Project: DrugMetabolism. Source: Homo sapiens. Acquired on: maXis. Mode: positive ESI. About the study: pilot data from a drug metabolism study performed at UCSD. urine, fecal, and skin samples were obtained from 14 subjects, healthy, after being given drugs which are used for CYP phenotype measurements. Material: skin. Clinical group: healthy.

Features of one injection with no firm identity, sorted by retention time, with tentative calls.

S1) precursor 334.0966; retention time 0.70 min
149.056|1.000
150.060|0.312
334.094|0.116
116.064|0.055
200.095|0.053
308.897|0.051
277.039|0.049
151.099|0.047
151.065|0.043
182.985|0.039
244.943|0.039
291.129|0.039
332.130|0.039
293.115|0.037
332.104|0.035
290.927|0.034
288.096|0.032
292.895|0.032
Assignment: No confident match or formula.

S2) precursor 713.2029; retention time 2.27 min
291.087|1.000 "C15H15O6+"
397.145|0.584
579.150|0.552 "C30H27O12+"
289.067|0.458
139.037|0.347 "C7H7O3+"
127.035|0.303
365.139|0.271 "C22H21O5+"
411.103|0.263 "C22H19O8+"
398.154|0.246
501.158|0.236 "C22H29O13+"
427.102|0.212
271.060|0.182 "C15H11O5+"
502.168|0.158
273.077|0.155 "C15H13O5+"
123.041|0.143
453.119|0.138
337.102|0.118
299.050|0.111
580.163|0.111
185.080|0.106 "C9H13O4+"
290.073|0.101
421.098|0.101 "C16H21O13+"
275.052|0.096 "C14H11O6+"
301.078|0.094
423.129|0.091
361.095|0.086 "C11H21O13+"
248.088|0.084
472.748|0.084
560.144|0.084
222.121|0.081
634.130|0.081
339.140|0.079 "C17H23O7+"
582.186|0.079
163.026|0.076
265.002|0.076 "C4H9O13+"
275.025|0.076 "C6H11O12+"
Assignment: Likely formula C35H36O16 ([M+H]+, ion C35H37O16+). A better scan would help confirm this. Confidence 0.80.

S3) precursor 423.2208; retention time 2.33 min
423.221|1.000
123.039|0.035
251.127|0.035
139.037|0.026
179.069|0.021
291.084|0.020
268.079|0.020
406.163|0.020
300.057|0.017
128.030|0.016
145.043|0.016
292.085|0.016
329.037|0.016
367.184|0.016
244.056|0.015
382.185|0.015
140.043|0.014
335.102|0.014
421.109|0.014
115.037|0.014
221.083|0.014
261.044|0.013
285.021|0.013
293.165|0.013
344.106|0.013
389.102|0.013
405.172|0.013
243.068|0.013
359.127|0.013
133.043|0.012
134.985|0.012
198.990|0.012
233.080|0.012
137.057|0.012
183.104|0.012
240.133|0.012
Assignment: Best ion formula, uncertain: C17H36NaO10+. Another ion of the same compound would help confirm this.

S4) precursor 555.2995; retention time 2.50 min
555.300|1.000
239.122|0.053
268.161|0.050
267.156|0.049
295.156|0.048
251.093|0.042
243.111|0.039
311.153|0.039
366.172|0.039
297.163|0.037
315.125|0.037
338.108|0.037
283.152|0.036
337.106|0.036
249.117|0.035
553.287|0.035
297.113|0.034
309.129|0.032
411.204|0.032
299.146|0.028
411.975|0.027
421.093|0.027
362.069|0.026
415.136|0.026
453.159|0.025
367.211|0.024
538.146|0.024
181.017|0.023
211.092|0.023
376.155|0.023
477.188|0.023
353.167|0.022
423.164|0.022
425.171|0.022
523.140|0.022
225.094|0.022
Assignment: Composition C23H48NaO13+; not identified further. Another ion of the same compound would help confirm this.

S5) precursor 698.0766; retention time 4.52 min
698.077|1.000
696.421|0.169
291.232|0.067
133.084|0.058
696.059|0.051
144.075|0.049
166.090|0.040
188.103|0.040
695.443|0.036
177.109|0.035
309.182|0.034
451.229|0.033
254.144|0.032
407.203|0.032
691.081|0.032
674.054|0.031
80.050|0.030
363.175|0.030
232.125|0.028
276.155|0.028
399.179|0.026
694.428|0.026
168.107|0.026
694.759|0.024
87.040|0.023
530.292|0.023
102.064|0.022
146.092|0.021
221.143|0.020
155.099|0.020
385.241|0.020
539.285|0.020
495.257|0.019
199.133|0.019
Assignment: Fragments with one fitting formula: 144.075 C5H10N3O2+, 80.050 C5H6N+.

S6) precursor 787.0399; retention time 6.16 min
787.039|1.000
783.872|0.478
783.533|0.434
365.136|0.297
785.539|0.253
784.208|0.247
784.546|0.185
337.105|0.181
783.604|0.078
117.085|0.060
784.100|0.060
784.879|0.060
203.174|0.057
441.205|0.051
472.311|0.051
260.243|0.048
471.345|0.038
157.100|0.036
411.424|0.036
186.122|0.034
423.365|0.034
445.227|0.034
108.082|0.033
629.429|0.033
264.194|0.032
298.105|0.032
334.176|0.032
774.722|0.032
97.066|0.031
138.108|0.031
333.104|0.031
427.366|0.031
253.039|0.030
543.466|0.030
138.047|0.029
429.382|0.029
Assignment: Fragments with one fitting formula: 108.082 C7H10N+, 97.066 C6H9O+.
